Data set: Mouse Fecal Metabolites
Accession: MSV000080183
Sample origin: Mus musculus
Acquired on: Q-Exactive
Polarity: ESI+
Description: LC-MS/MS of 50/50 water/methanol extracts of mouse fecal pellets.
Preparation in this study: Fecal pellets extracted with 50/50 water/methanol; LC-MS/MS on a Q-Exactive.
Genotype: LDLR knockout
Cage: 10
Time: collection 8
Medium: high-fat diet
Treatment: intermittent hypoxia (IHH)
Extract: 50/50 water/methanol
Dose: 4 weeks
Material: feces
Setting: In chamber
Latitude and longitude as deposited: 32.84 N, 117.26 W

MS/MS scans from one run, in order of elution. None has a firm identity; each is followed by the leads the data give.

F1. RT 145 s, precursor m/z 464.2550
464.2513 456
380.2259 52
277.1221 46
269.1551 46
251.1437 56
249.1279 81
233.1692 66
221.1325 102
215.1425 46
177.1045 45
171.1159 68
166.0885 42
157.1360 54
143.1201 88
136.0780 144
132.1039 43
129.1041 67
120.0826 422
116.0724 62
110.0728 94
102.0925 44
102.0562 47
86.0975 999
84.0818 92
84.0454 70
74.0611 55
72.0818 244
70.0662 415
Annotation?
Fragments with one fitting formula: 86.0975 C5H12N+, 84.0818 C5H10N+, 84.0454 C4H6NO+, 74.0611 C3H8NO+, 72.0818 C4H10N+, 70.0662 C4H8N+. Formula: undetermined. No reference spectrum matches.

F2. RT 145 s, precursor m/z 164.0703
164.0704 246 C9H10NO2+ (precursor)
142.9671 65
141.9789 39
140.9818 31
140.0711 27
139.9822 90
137.0794 96
136.0758 999 C8H10NO+ (loss of CO)
120.0808 131 C8H10N+ (loss of CO2)
120.0442 36
116.9662 46
93.0700 27
91.0541 23
89.0599 32
57.0703 29
Best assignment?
[M+H-H2O]+ of C9H11NO3; a weak lead is Tyrosine, NC(Cc1ccc(O)cc1)C(=O)O or something close to it. (p = 0.57).
Structure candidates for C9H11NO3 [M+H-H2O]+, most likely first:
Tyrosine, NC(Cc1ccc(O)cc1)C(=O)O, p=0.07
3-Hydroxyphenylalanine, NC(Cc1cccc(O)c1)C(=O)O, p=0.03
other, p=0.90

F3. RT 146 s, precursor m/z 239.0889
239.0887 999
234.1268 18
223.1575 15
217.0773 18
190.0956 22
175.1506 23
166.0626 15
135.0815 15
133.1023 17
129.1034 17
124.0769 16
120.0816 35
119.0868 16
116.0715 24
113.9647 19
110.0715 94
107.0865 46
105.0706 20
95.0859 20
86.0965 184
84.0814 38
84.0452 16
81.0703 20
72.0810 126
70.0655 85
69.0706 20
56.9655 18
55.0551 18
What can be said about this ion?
Fragments with one fitting formula: 107.0865 C8H11+, 95.0859 C7H11+, 86.0965 C5H12N+, 81.0703 C6H9+, 72.0810 C4H10N+, 70.0655 C4H8N+, 69.0706 C5H9+, 55.0551 C4H7+. Formula: undetermined. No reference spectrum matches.

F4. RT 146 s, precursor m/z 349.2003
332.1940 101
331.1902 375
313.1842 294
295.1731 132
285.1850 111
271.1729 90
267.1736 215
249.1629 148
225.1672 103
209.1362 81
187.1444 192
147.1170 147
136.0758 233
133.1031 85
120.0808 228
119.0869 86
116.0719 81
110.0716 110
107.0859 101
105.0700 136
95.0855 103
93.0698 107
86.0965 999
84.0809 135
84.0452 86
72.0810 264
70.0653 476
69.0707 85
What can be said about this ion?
Mass differences fit H2O to 331.1902, CH2O2 + H2O to 285.1850. Fragments with one fitting formula: 147.1170 C11H15+, 120.0808 C8H10N+, 107.0859 C8H11+, 105.0700 C8H9+, 95.0855 C7H11+, 93.0698 C7H9+, 86.0965 C5H12N+, 84.0809 C5H10N+, 84.0452 C4H6NO+, 72.0810 C4H10N+, 70.0653 C4H8N+, 69.0707 C5H9+. Formula: undetermined. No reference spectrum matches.

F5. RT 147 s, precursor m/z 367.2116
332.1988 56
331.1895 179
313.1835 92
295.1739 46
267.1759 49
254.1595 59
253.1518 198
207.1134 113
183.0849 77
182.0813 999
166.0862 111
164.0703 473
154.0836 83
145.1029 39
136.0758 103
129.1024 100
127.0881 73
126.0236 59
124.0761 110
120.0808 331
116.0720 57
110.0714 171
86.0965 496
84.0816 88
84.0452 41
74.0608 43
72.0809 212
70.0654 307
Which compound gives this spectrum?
Mass differences fit 2 H2O to 331.1895. Fragments with one fitting formula: 120.0808 C8H10N+, 86.0965 C5H12N+, 84.0816 C5H10N+, 72.0809 C4H10N+, 70.0654 C4H8N+. Formula: undetermined. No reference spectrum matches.

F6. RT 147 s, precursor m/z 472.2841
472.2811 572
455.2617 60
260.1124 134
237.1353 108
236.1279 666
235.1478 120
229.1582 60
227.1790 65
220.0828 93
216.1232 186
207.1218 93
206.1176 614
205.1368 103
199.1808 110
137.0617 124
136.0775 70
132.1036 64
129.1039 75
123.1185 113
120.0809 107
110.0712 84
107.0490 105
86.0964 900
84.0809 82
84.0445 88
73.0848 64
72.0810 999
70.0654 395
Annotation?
Fragments with one fitting formula: 120.0809 C8H10N+, 86.0964 C5H12N+, 84.0809 C5H10N+, 84.0445 C4H6NO+, 72.0810 C4H10N+, 70.0654 C4H8N+. Tentative formulas, best first: C23H42N3O5S+, score 0.12. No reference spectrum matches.

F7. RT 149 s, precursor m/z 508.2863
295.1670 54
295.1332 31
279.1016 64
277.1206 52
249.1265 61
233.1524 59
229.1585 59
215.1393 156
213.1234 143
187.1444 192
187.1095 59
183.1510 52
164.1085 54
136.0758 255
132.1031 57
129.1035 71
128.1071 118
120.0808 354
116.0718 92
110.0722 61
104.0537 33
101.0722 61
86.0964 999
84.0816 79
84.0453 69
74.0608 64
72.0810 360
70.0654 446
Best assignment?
Fragments with one fitting formula: 120.0808 C8H10N+, 116.0718 C5H10NO2+, 86.0964 C5H12N+, 84.0816 C5H10N+, 84.0453 C4H6NO+, 74.0608 C3H8NO+, 72.0810 C4H10N+, 70.0654 C4H8N+. Formula: undetermined. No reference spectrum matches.

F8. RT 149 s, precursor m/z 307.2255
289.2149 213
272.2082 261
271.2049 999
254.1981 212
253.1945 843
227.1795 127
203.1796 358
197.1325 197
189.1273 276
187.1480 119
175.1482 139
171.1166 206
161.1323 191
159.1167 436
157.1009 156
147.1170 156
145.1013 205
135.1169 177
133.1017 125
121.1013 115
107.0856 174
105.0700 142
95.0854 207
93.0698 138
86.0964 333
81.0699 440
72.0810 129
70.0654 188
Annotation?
Mass differences fit H2O to 289.2149, 2 H2O to 271.2049, 3 H2O to 253.1945. Fragments with one fitting formula: 161.1323 C12H17+, 159.1167 C12H15+, 147.1170 C11H15+, 145.1013 C11H13+, 135.1169 C10H15+, 133.1017 C10H13+, 121.1013 C9H13+, 107.0856 C8H11+, 105.0700 C8H9+, 95.0854 C7H11+, 93.0698 C7H9+, 86.0964 C5H12N+, 81.0699 C6H9+, 72.0810 C4H10N+, 70.0654 C4H8N+. Formula: undetermined. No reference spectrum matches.

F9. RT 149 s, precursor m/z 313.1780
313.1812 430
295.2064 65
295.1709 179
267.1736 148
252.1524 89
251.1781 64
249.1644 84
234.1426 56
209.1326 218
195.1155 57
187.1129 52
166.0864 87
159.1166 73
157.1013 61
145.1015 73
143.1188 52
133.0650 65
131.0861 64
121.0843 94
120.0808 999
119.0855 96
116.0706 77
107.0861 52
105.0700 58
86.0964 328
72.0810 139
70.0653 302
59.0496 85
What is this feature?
Mass differences fit CH2O2 to 267.1736. Fragments with one fitting formula: 159.1166 C12H15+, 157.1013 C12H13+, 145.1015 C11H13+, 143.1188 C7H15N2O+, 131.0861 C10H11+, 120.0808 C8H10N+, 119.0855 C9H11+, 116.0706 C5H10NO2+, 107.0861 C8H11+, 105.0700 C8H9+, 86.0964 C5H12N+, 72.0810 C4H10N+, 70.0653 C4H8N+, 59.0496 C3H7O+. Formula: undetermined. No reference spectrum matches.

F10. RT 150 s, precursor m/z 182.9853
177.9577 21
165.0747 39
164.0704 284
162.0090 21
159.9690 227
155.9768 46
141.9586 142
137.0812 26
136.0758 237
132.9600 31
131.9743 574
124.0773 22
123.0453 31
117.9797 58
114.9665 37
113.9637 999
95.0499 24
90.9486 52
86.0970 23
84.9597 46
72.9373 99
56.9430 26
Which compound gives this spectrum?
Reads as inorganic or metal-containing ion. (p = 0.80)

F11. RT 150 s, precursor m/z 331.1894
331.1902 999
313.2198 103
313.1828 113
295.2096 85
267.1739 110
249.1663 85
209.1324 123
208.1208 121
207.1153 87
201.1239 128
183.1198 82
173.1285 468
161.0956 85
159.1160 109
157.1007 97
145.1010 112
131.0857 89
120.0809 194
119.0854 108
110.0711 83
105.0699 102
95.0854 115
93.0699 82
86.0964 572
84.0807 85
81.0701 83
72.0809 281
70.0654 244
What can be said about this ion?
Mass differences fit CH2O2 + H2O to 267.1739. Fragments with one fitting formula: 157.1007 C12H13+, 145.1010 C11H13+, 131.0857 C10H11+, 120.0809 C8H10N+, 119.0854 C9H11+, 105.0699 C8H9+, 95.0854 C7H11+, 93.0699 C7H9+, 86.0964 C5H12N+, 84.0807 C5H10N+, 81.0701 C6H9+, 72.0809 C4H10N+, 70.0654 C4H8N+. Formula: undetermined. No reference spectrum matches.

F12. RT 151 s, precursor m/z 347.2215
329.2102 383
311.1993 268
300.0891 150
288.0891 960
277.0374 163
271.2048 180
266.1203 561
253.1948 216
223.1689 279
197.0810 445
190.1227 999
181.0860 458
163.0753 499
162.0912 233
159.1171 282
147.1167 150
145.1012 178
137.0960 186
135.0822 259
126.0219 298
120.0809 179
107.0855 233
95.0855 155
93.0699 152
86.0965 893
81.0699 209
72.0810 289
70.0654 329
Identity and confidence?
Mass differences fit H2O to 329.2102, 2 H2O to 311.1993. Fragments with one fitting formula: 159.1171 C12H15+, 147.1167 C11H15+, 145.1012 C11H13+, 120.0809 C8H10N+, 107.0855 C8H11+, 95.0855 C7H11+, 93.0699 C7H9+, 86.0965 C5H12N+, 81.0699 C6H9+, 72.0810 C4H10N+, 70.0654 C4H8N+. Formula: undetermined. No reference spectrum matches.

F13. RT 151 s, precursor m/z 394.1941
282.1460 28
281.1129 103 C13H17N2O5+ (loss of C6H11NO)
271.1368 59
263.1428 33
242.1536 62 C16H20NO+ (loss of C3H8N2O5)
235.1445 65 C13H19N2O2+ (loss of C6H9NO4)
235.1107 38
229.1182 180 C10H17N2O4+ (loss of C9H11NO2)
201.1233 167 C9H17N2O3+ (loss of C10H11NO3)
189.0548 58 C11H9O3+
183.1130 106 C9H15N2O2+
182.0839 38
166.0862 201 C9H12NO2+
157.1350 29
145.0301 33
136.0759 134 C8H10NO+
129.1039 58
126.0235 80
121.0855 28
120.0808 271 C8H10N+
116.0720 34
110.0713 69 C5H8N3+
87.0997 78
86.0964 999 C5H12N+
84.0816 43 C5H10N+
84.0451 38
72.0810 195 C4H10N+
70.0654 198 C4H8N+
What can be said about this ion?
C19H28N3O6+; most likely C19H27N3O6 as [M+H]+. No structure assigned. (p = 0.98).
Structure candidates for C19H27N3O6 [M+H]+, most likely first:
Ile-Asp-Phe, CCC(C)C(N)C(=O)NC(CC(=O)O)C(=O)NC(Cc1ccccc1)C(=O)O, p=0.20
Leu-Asp-Phe, CC(C)CC(N)C(=O)NC(CC(=O)O)C(=O)NC(Cc1ccccc1)C(=O)O, p=0.11
other, p=0.69

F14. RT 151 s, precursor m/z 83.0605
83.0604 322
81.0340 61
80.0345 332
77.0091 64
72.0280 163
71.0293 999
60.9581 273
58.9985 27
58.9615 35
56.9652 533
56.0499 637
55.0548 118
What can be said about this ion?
Ion formula C4H7N2+; adduct and structure open. A better scan would help confirm this. Much of the strong signal is not assigned to this ion.

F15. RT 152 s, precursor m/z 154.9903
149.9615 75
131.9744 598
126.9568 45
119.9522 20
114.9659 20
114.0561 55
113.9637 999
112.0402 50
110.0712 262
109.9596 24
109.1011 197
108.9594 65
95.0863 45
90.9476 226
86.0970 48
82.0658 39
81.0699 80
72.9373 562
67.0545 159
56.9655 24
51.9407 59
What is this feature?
Likely iron adduct ion: FeC4H7N2O+. (p = 0.95)

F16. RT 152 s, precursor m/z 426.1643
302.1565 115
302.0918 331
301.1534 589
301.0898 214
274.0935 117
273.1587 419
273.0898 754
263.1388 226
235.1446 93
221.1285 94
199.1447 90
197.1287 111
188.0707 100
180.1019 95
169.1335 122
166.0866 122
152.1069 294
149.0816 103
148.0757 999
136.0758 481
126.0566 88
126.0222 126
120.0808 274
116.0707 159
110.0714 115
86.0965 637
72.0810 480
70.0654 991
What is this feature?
Fragments with one fitting formula: 120.0808 C8H10N+, 116.0707 C5H10NO2+, 86.0965 C5H12N+, 72.0810 C4H10N+, 70.0654 C4H8N+. Formula: undetermined. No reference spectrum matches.

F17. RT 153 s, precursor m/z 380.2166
363.1616 43
345.1479 34
327.2001 35
267.1344 97 C13H19N2O4+ (loss of C6H11NO)
249.1268 34
221.1287 199 C12H17N2O2+ (loss of C7H13NO3)
216.1416 46
215.1390 305 C10H19N2O3+ (loss of C9H11NO2)
197.0811 62 C10H13O4+ (loss of C9H17N3O)
188.1478 105
187.1441 999 C9H19N2O2+ (loss of C10H11NO3)
187.1209 35
166.0861 132 C9H12NO2+
143.1196 78
142.1225 145 C8H16NO+
136.0775 39
126.0223 49
120.0808 246 C8H10N+
110.0724 49
101.0708 159 C4H9N2O+
87.0997 46
86.0964 743 C5H12N+
84.0816 35
84.0445 65 C4H6NO+
74.0602 170 C3H8NO+
72.0810 133 C4H10N+
70.0653 215 C4H8N+
56.0503 40
Identity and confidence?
[M+H]+ of C19H29N3O5; a weak lead is Thr-Ile-Phe, CCC(C)C(NC(=O)C(N)C(C)O)C(=O)NC(Cc1ccccc1)C(=O)O or something close to it. (p = 0.52).
Structure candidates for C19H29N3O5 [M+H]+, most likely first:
Ile-Thr-Phe, CCC(C)C(N)C(=O)NC(C(=O)NC(Cc1ccccc1)C(=O)O)C(C)O, p=0.30
Leu-Thr-Phe, CC(C)CC(N)C(=O)NC(C(=O)NC(Cc1ccccc1)C(=O)O)C(C)O, p=0.08
Thr-Ile-Phe, CCC(C)C(NC(=O)C(N)C(C)O)C(=O)NC(Cc1ccccc1)C(=O)O, p=0.03
other, p=0.59

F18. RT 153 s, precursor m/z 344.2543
245.1853 70 C12H25N2O3+ (loss of C5H9NO)
231.1698 41 C11H23N2O3+ (loss of C6H11NO)
214.1632 48
213.1597 352 C11H21N2O2+ (loss of C6H13NO2)
199.1804 32
186.1684 90
185.1649 745 C10H21N2O+ (loss of C7H13NO3)
148.0038 41
132.1020 45 C6H14NO2+
87.0997 56
86.0964 999 C5H12N+
73.0843 29
72.0810 552 C4H10N+
70.0654 30
Annotation?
[M+H]+ of C17H33N3O4; a weak lead is Val-Leu-Ile, CCC(C)C(NC(=O)C(CC(C)C)NC(=O)C(N)C(C)C)C(=O)O or something close to it. (p = 0.52).
Structure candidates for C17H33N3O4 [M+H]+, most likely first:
Val-Ile-Ile, CCC(C)C(NC(=O)C(NC(=O)C(N)C(C)C)C(C)CC)C(=O)O, p=0.06
Val-Ile-Leu, CCC(C)C(NC(=O)C(N)C(C)C)C(=O)NC(CC(C)C)C(=O)O, p=0.04
Val-Leu-Ile, CCC(C)C(NC(=O)C(CC(C)C)NC(=O)C(N)C(C)C)C(=O)O, p=0.03
other, p=0.87

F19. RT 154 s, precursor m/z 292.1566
292.1566 285 C13H26NO4S+ (precursor)
167.1428 127 C11H19O+ (loss of C2H7NO3S)
156.0774 21
149.1324 155 C11H17+ (loss of C2H9NO4S)
132.1032 30
128.0184 26
126.0220 999 C2H8NO3S+ (loss of C11H18O)
123.1181 33
121.1012 83 C9H13+ (loss of C4H13NO4S)
120.0810 56 C8H10N+ (loss of C5H16O4S)
116.0720 47
111.0804 60 C7H11O+ (loss of C6H15NO3S)
110.0724 38
109.1025 52
108.0126 37
107.0855 78 C8H11+ (loss of C5H15NO4S)
97.0658 32
95.0854 58 C7H11+ (loss of C6H15NO4S)
93.0698 80 C7H9+ (loss of C6H17NO4S)
86.0964 232 C5H12N+
83.0856 117 C6H11+
81.0699 80 C6H9+
72.0810 77 C4H10N+
70.0653 131 C4H8N+
69.0701 112 C5H9+
57.0706 30
55.0550 34
Best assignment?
Tentatively the lipid FA 11:1 amide of taurine (C13H25NO4S, [M+H]+). (p = 0.78)
